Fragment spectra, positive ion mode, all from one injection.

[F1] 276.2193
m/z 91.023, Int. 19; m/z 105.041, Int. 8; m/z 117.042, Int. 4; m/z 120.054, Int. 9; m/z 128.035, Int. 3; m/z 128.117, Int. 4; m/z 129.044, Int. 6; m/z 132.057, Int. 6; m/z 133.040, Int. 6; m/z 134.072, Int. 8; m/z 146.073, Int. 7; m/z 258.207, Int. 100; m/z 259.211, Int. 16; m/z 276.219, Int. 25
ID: Precursor loses H2O to 258.207. Low-mass fragments fit 134.072 C7H8N3+. Retention time: 24 s.

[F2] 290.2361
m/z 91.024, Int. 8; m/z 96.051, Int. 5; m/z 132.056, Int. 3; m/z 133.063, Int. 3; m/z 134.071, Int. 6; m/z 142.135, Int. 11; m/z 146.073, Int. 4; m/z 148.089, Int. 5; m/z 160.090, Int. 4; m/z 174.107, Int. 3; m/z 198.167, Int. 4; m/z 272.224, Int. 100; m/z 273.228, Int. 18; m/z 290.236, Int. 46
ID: Precursor loses H2O to 272.224. Retention time: 27 s.

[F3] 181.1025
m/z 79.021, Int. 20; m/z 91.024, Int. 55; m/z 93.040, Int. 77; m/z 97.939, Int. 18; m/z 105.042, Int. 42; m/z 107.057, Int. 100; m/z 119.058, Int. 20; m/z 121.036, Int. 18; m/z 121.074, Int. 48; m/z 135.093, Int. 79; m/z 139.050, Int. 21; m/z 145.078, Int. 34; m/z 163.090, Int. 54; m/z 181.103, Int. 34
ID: No annotation. Retention time: 34 s.

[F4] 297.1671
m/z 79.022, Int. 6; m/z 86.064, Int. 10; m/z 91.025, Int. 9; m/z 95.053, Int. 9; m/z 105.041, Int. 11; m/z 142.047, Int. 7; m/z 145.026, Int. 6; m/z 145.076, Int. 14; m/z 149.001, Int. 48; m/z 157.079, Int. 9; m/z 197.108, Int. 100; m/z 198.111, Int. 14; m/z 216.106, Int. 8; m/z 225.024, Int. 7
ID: Low-mass fragments fit 145.076 C9H9N2+. Retention time: 47 s.

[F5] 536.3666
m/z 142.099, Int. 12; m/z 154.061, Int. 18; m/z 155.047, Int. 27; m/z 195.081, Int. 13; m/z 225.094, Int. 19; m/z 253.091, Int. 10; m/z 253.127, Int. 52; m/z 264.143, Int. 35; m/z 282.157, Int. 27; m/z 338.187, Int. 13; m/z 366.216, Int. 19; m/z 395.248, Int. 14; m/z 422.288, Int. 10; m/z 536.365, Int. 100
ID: Low-mass fragments fit 154.061 C6H8N3O2+. Retention time: 69 s.

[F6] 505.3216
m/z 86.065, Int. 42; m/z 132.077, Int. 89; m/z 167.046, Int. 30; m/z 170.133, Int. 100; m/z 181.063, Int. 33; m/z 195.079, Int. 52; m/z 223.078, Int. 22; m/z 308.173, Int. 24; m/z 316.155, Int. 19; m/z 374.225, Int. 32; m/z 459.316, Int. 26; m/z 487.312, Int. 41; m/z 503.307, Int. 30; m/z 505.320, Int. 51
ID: Precursor loses CH2O2 to 459.316. Retention time: 76 s.

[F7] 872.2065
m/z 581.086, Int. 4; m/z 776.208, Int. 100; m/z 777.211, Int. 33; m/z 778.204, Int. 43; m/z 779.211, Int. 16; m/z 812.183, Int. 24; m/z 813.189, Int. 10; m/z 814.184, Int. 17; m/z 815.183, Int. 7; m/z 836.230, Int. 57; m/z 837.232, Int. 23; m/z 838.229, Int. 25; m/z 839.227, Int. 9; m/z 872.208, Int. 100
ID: Precursor loses HCl to 836.230, C2H4O2 to 812.183. Retention time: 99 s.

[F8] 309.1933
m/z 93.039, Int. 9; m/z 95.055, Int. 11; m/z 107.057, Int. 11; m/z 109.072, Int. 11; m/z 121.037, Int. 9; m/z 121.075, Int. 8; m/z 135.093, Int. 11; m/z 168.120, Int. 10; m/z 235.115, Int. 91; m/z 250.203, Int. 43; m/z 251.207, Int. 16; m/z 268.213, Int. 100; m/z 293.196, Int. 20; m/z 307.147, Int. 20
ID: No confident match or formula. Retention time: 100 s.

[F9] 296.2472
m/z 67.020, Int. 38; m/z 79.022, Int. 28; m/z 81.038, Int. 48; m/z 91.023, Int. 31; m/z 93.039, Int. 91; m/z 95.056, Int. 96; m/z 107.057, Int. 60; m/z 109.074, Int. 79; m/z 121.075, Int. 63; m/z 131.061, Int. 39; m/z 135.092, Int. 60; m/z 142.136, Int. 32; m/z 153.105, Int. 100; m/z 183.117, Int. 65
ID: No confident match or formula. Retention time: 133 s.

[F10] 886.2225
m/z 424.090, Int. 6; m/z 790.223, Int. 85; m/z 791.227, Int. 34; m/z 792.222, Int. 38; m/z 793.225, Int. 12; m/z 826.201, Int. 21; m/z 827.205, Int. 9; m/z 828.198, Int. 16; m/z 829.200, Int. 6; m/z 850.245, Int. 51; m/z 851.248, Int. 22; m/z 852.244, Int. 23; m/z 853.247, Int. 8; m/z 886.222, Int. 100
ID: Precursor loses HCl to 850.245, C2H4O2 to 826.201. Retention time: 134 s.

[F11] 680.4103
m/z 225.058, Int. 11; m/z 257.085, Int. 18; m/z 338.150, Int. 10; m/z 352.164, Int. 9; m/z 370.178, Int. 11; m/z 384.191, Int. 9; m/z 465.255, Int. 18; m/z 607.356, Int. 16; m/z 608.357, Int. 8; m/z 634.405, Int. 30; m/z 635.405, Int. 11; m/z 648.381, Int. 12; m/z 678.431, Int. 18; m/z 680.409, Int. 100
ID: Precursor loses CH2O2 to 634.405. Retention time: 157 s.

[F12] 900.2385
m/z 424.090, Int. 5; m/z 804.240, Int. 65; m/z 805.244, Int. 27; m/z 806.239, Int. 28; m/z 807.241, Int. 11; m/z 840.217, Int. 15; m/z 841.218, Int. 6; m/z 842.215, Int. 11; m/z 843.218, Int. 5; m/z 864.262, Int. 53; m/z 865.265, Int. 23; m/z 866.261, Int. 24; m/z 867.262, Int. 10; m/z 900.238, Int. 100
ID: Precursor loses HCl to 864.262, C2H4O2 to 840.217. Retention time: 161 s.

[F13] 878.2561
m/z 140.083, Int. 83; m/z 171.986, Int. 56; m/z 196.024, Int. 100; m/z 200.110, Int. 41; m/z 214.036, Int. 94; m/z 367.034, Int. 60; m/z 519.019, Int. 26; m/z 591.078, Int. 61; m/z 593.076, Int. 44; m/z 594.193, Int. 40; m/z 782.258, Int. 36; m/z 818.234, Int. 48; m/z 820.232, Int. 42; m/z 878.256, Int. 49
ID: Precursor loses C2H4O2 to 818.234. Retention time: 163 s.

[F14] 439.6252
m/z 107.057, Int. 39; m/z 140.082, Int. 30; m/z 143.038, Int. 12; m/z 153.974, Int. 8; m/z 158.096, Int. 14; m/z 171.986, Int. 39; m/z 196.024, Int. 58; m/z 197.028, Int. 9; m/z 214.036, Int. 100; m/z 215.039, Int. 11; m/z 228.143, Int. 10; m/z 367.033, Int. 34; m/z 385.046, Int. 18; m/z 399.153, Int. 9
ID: Low-mass fragments fit 158.096 C11H12N+. Retention time: 167 s.

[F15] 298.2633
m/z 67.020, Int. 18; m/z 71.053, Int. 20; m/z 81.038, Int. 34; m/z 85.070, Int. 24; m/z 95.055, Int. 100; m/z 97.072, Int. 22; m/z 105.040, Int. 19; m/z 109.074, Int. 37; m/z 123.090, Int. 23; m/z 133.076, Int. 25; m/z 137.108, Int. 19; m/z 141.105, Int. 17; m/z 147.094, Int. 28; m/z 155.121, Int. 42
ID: Not annotated. Retention time: 168 s.

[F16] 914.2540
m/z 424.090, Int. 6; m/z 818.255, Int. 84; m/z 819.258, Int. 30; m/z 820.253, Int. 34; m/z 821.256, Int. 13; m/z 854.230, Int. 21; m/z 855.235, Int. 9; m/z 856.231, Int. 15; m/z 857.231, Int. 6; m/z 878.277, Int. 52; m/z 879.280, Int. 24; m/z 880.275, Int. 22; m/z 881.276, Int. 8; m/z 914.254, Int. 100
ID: Precursor loses HCl to 878.277, C2H4O2 to 854.230. Retention time: 190 s.

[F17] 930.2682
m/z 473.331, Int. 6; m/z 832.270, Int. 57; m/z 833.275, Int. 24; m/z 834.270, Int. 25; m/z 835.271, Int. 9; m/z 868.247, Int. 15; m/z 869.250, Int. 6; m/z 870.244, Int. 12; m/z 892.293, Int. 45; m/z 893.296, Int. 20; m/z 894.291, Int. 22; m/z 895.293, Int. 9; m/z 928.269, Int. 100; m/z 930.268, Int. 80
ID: Precursor loses HCl to 894.291, C2H4O2 to 870.244. Retention time: 206 s.

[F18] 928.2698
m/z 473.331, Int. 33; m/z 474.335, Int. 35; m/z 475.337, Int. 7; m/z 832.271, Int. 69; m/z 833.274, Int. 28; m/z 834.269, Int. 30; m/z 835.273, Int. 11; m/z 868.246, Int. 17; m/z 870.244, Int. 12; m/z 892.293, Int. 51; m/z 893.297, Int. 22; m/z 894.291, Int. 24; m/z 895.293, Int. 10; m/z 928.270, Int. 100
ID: Precursor loses HCl to 892.293, C2H4O2 to 868.246. Retention time: 208 s.

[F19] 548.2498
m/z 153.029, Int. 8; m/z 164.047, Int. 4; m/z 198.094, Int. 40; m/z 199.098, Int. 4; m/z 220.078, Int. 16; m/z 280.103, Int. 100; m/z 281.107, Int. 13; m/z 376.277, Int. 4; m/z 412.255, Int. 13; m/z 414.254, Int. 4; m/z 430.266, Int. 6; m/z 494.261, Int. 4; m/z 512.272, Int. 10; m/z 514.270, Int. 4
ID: Precursor loses HCl to 512.272. Low-mass fragments fit 153.029 C6H5N2O3+. Retention time: 216 s.

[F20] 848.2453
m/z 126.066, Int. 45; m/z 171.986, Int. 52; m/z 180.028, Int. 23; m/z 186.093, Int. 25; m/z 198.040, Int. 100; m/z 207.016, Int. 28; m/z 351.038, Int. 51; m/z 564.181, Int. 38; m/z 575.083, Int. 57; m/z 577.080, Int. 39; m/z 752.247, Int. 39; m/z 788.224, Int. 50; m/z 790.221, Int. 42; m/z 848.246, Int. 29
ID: Precursor loses C2H4O2 to 788.224. Low-mass fragments fit 126.066 C5H8N3O+. Retention time: 216 s.

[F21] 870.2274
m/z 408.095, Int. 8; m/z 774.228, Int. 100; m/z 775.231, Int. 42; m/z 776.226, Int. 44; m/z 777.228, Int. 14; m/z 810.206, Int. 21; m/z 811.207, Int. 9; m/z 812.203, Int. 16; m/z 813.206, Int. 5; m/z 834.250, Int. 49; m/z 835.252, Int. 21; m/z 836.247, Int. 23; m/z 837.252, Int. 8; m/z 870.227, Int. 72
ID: Precursor loses HCl to 834.250, C2H4O2 to 810.206. Retention time: 221 s.

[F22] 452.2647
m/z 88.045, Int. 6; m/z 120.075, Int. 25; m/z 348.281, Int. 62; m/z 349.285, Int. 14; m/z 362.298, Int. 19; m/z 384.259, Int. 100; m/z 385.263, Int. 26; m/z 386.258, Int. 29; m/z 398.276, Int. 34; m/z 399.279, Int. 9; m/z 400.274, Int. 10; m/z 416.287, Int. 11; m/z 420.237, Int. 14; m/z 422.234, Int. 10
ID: Precursor loses CH4O to 420.237, HCl to 416.287. Retention time: 233 s.

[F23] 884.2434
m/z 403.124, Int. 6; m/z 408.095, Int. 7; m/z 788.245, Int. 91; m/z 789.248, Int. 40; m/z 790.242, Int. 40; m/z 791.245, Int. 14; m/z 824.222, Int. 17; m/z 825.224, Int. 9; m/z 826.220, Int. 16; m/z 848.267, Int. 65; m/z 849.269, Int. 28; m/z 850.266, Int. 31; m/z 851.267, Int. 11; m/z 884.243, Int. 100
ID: Precursor loses HCl to 848.267, C2H4O2 to 824.222. Retention time: 234 s.

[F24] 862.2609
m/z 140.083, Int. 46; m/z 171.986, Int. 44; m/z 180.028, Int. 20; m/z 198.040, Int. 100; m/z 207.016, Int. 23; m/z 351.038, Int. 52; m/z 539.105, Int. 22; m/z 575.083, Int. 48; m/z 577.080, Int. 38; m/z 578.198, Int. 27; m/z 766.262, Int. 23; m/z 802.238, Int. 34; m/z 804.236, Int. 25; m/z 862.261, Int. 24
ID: Precursor loses C2H4O2 to 802.238. Retention time: 236 s.

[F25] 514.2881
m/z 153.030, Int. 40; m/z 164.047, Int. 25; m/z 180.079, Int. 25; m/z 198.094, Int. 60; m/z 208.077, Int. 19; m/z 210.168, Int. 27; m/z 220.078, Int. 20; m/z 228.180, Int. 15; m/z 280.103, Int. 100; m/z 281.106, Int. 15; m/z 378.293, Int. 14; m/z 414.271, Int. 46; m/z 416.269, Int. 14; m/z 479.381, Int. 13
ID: Low-mass fragments fit 153.030 C6H5N2O3+. Retention time: 240 s.

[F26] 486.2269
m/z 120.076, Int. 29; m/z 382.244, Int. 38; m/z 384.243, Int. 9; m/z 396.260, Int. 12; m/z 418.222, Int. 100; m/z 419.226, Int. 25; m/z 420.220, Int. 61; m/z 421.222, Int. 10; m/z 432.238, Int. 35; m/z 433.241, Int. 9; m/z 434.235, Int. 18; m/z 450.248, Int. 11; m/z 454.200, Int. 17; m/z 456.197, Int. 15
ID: Precursor loses CH4O to 454.200, HCl to 450.248. Retention time: 254 s.

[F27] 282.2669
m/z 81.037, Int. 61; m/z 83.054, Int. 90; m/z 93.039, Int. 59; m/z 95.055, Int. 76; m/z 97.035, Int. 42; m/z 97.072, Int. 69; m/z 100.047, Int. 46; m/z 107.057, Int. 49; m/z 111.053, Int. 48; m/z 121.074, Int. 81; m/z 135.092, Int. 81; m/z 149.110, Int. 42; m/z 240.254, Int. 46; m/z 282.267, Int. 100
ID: No confident match or formula. Retention time: 260 s.

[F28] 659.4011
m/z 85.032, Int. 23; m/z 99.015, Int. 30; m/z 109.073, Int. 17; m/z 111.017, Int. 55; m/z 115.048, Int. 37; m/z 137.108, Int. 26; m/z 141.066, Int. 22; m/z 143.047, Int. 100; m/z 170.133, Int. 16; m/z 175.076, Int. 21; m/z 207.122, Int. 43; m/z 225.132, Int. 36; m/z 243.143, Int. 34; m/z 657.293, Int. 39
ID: Low-mass fragments fit 141.066 C6H9N2O2+, 137.108 C8H13N2+. Retention time: 260 s.

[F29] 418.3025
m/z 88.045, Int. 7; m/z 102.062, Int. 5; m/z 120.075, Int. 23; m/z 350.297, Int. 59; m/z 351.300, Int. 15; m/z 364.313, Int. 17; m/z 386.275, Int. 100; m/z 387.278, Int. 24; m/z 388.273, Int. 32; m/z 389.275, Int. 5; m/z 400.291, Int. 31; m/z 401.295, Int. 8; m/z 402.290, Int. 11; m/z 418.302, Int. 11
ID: Precursor loses H2O to 400.291, CH4O to 386.275. Retention time: 263 s.

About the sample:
Species: Moorena bouillonii
Instrument: impact HD
Run details: shrimp association: shrimp; material: cyanobacterial biomass; extract: dichloromethane-methanol (2:1); setting: Paracel Islands; latitude and longitude as deposited: 16.85 N, 112.35 E
Project: Moorena bouillonii extracts
Repository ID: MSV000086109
